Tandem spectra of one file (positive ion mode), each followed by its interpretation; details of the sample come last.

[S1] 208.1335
**large (over 20%)** 208.133 [C12H18NO2+ (precursor)], 126.055 [C6H8NO2+ loss of C6H10]
**medium (5 to 20%)** 143.997, 142.050, 84.960, 83.086 [C6H11+]
**small (up to 5%)** 190.123 [C12H16NO+ loss of H2O], 125.986, 120.981, 102.970
Annotation: Ion formula probably C12H18NO2+. Estimated probability 0.68. Observed at 186 s.

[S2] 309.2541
**large (over 20%)** 154.123 [C9H16NO+], 138.128 [C9H16N+]
**medium (5 to 20%)** 309.254 [C18H33N2O2+ (precursor)], 252.196 [C15H26NO2+ loss of C3H7N], 251.126, 123.080 [C8H11O+], 121.101 [C9H13+], 97.065 [C6H9O+], 83.049 [C5H7O+], 79.055 [C6H7+]
**small (up to 5%)** 236.165, 221.116, 179.068, 159.117, 155.130, 140.107 [C8H14NO+], 131.086, 123.117, 123.042, 117.070, 107.050, 98.060 [C5H8NO+], 95.085, 95.049 [C6H7O+], 93.070 [C7H9+], 91.054, 82.066, 81.070
Annotation: Likely formula C18H32N2O2 ([M+H]+, ion C18H33N2O2+). Estimated probability 0.81. Observed at 188 s.

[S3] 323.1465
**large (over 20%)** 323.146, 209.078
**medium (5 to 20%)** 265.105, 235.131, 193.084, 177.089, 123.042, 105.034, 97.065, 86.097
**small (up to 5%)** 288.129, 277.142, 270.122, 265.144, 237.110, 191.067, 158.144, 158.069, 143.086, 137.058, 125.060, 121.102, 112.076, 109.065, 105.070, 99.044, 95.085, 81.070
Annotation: Mass differences fit CH2O2 to 277.142, C6H10O4 to 177.089. Fragments with one fitting formula: 143.086 C11H11+, 125.060 C7H9O2+, 121.102 C9H13+, 112.076 C6H10NO+, 109.065 C7H9O+, 105.070 C8H9+, 95.085 C7H11+, 86.097 C5H12N+, 81.070 C6H9+. Commonly read as 86.097 (leucine or isoleucine immonium), though other structures fit. Observed at 189 s.

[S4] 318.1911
**large (over 20%)** 137.096 [C9H13O+], 123.081 [C8H11O+], 121.989, 119.994, 115.075 [C6H11O2+], 113.060 [C6H9O2+], 109.065 [C7H9O+], 101.060 [C5H9O2+], 99.044 [C5H7O2+], 97.065 [C6H9O+], 95.085 [C7H11+]
**medium (5 to 20%)** 225.112 [C12H17O4+ loss of C3H11NO2], 183.101 [C10H15O3+], 179.107, 169.086 [C9H13O3+], 165.091 [C10H13O2+], 157.086 [C8H13O3+], 155.107 [C9H15O2+], 147.081 [C10H11O+], 141.091 [C8H13O2+], 127.075 [C7H11O2+], 125.060 [C7H9O2+], 111.080 [C7H11O+], 111.044 [C6H7O2+], 109.101 [C8H13+], 93.070 [C7H9+], 85.029 [C4H5O2+], 81.070 [C6H9+]
Annotation: Ion formula probably C15H28NO6+. Estimated probability 0.54. Observed at 189 s.

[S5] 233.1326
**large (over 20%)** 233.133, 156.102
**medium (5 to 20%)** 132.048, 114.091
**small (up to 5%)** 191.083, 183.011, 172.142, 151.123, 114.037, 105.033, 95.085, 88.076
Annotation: Formula candidates: C10H21N2O2S+ (75% of fragment height). Top candidate: [M+H]+ of C10H20N2O2S. If C10H21N2O2S+: fragments: 156.102 C8H14NO2+, 132.048 C5H10NOS+, 114.091 C6H12NO+, 114.037 C5H8NS+. Observed at 189 s.

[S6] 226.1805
**large (over 20%)** 226.180 [C13H24NO2+ (precursor)], 100.112 [C6H14N+], 81.070 [C6H9+]
**medium (5 to 20%)** 162.008, 145.086, 127.075 [C7H11O2+ loss of C6H13N], 112.112 [C7H14N+], 109.065 [C7H9O+], 90.977, 83.086 [C6H11+]
**small (up to 5%)** 208.170, 208.075, 191.107, 161.946, 148.051, 144.102 [C7H14NO2+ loss of C6H10], 143.997, 107.049, 99.080, 84.960
Annotation: Likely formula C13H23NO2 ([M+H]+, ion C13H24NO2+). Estimated probability 0.86. Observed at 190 s.

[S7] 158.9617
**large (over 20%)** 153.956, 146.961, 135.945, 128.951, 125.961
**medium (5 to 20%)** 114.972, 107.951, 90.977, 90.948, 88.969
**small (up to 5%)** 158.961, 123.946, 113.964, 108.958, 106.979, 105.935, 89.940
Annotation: Likely inorganic or metal-containing ion. Estimated probability 0.80. Observed at 190 s.

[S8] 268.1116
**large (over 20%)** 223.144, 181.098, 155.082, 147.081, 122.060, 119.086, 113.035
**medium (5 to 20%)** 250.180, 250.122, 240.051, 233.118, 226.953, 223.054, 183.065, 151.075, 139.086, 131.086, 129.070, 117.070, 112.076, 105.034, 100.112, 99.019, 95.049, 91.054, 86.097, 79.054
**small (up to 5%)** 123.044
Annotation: Mass differences fit C2H7N to 223.054. Fragments with one fitting formula: 131.086 C10H11+, 129.070 C10H9+, 122.060 C7H8NO+, 119.086 C9H11+, 117.070 C9H9+, 113.035 C4H5N2O2+, 112.076 C6H10NO+, 100.112 C6H14N+, 99.019 C3H3N2O2+, 95.049 C6H7O+, 91.054 C7H7+, 86.097 C5H12N+, 79.054 C6H7+. Observed at 192 s.

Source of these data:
Sample origin: Marinobacter
Instrument: Q Exactive
Preparation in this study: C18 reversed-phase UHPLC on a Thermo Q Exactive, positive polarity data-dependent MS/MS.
Study design: Small molecules were examined in the inhibitory zone of Marinobacter cultures. Cultures appear to be grown with and without 3 mM iron, with A and B series replicates, and compared by LC-MS/MS.
Title: Bacterial inhibitory zone exp 20190118
Keywords: bacteria
